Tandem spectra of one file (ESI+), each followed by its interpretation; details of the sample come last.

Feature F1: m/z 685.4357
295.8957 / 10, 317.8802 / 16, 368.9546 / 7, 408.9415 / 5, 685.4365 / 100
The ion is C42H63NaO4P+. Another ion of the same compound would help confirm this. RT 11.7 min.

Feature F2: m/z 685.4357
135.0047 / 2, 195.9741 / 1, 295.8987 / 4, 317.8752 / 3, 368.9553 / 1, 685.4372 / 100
The ion is C42H63NaO4P+. Another ion of the same compound would help confirm this. RT 11.7 min.

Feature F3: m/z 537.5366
195.9686 / 2, 281.2975 / 12, 282.2791 / 100 C18H36NO+, 283.2824 / 19, 299.3058 / 19 C18H39N2O+, 300.3120 / 4, 537.5292 / 3 C34H69N2O2+ (precursor)
Tentatively N-[2-(hexadecanoylamino)ethyl]hexadecanamide, CCCCCCCCCCCCCCCC(=O)NCCNC(=O)CCCCCCCCCCCCCCC or a related isomer (C34H68N2O2, [M+H]+). Estimated probability 0.68. RT 12.0 min.
Chance of each structure for C34H68N2O2 [M+H]+: N-[2-(hexadecanoylamino)ethyl]hexadecanamide, CCCCCCCCCCCCCCCC(=O)NCCNC(=O)CCCCCCCCCCCCCCC: 0.68; something else: 0.32

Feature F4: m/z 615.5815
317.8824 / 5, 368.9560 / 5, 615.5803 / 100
Reads as inorganic or metal-containing ion. Estimated probability 0.80. RT 12.4 min.

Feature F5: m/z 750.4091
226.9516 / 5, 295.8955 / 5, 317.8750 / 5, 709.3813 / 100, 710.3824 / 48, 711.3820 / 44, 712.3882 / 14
Tentative formulas, best first: C34H67NNaO11P2+ (score 0.14, explains 93%). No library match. RT 13.0 min.

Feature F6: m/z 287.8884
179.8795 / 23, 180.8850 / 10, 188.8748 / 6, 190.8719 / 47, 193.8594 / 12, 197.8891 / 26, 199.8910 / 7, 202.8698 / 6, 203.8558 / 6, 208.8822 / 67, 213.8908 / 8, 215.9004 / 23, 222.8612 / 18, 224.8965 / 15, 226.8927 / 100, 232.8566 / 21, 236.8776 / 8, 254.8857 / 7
Reads as inorganic or metal-containing ion. Estimated probability 0.80. RT 13.3 min.

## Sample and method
Instrument: maXis
Run details: run type: blank; method: C18 reverse phase UHPLC, maXis Impact HD, ESI positive
Dataset: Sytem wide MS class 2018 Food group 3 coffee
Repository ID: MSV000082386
